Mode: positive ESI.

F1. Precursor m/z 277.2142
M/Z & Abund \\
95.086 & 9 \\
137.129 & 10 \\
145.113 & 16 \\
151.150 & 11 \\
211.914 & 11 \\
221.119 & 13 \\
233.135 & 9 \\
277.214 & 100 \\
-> Ion formula probably C18H29O2+. A better scan would help confirm this. It comes off at 7.4 min.

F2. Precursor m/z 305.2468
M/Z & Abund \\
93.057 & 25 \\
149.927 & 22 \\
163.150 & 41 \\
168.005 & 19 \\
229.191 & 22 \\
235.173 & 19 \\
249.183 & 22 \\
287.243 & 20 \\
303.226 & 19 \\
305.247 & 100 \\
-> Ion formula probably C20H33O2+. A better scan would help confirm this. Much of the strong signal is not assigned to this ion. It comes off at 7.4 min.

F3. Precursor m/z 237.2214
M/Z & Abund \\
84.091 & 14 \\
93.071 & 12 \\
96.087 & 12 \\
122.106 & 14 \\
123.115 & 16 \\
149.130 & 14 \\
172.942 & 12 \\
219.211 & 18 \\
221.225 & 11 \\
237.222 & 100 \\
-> Ion C16H29O+, likely [M+H]+ of C16H28O; structure open. It comes off at 7.5 min.

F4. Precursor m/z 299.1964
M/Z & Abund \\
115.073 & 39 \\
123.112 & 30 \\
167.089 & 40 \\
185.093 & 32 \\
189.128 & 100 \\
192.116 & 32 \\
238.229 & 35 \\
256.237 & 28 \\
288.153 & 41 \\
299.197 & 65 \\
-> Ion formula probably C18H28NaO2+. This ion alone may not settle the call. Much of the strong signal is not assigned to this ion. It comes off at 7.5 min.

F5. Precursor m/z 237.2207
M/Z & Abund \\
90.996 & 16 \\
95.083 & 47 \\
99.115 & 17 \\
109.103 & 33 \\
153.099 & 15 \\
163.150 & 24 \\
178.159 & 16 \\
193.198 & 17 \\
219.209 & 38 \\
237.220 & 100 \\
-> Ion C16H29O+, likely [M+H]+ of C16H28O; structure open. It comes off at 7.5 min.

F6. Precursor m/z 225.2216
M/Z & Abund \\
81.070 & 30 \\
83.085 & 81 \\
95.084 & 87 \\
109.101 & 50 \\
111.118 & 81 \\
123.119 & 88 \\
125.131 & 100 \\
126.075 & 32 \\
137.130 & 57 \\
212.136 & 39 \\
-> Ion C15H29O+, likely [M+H]+ of C15H28O; structure open. Much of the strong signal is not assigned to this ion. It comes off at 7.5 min.

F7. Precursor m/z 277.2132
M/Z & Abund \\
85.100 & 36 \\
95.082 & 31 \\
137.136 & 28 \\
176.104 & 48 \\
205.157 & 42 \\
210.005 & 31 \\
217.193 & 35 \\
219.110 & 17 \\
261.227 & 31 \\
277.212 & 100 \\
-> Ion formula C16H30NaO2+; adduct and structure open. This ion alone may not settle the call. Confidence 0.98. It comes off at 7.5 min.

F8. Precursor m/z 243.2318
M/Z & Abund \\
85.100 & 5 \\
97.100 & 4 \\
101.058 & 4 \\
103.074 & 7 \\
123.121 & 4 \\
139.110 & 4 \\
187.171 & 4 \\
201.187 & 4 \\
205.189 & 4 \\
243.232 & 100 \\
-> Ion formula C15H31O2+; adduct and structure open. It comes off at 7.5 min.

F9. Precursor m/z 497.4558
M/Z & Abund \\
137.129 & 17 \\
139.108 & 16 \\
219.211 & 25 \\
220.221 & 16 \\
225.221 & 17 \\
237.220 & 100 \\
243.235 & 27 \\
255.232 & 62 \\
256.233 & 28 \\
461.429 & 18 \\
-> Ion formula probably C31H61O4+. Confidence 0.57. It comes off at 7.5 min.

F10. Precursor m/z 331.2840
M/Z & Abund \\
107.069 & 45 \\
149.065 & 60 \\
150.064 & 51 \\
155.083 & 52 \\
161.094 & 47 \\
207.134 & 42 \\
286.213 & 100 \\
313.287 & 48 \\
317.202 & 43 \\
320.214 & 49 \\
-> Ion formula C19H39O4+; adduct and structure open. A better scan would help confirm this. Much of the strong signal is not assigned to this ion. It comes off at 7.5 min.

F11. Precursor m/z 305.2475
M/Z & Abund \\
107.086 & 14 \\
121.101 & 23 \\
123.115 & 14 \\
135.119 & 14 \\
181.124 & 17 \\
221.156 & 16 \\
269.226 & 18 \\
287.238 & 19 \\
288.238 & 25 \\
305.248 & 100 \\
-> Ion formula C20H33O2+; adduct and structure open. Confidence 1.00. It comes off at 7.5 min.

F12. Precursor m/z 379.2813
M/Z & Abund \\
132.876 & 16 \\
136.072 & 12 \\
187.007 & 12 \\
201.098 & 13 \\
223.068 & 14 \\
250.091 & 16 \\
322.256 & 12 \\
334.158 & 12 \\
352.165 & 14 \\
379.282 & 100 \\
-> Ion formula probably C21H40NaO4+. This ion alone may not settle the call. Much of the strong signal is not assigned to this ion. It comes off at 7.6 min.

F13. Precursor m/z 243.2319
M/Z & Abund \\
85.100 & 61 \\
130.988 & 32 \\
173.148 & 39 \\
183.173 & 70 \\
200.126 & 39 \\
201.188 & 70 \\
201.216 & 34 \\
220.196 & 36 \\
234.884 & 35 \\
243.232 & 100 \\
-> Ion formula probably C15H31O2+. Much of the strong signal is not assigned to this ion. It comes off at 7.6 min.

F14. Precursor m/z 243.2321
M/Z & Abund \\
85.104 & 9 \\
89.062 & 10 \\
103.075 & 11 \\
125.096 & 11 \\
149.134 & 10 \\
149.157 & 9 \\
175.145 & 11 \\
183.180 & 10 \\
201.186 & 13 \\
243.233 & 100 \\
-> Ion formula probably C15H31O2+. It comes off at 7.6 min.

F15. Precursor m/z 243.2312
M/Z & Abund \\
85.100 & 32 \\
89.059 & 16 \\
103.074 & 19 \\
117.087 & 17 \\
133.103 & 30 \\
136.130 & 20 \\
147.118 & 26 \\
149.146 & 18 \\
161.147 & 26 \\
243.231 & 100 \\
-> Ion formula probably C15H31O2+. It comes off at 7.6 min.

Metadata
Organism listed for the study: Homo sapiens
Instrument: maXis
This injection: material: personal beauty product; method: UPLC-Q-TOF maXis positive mode
Title: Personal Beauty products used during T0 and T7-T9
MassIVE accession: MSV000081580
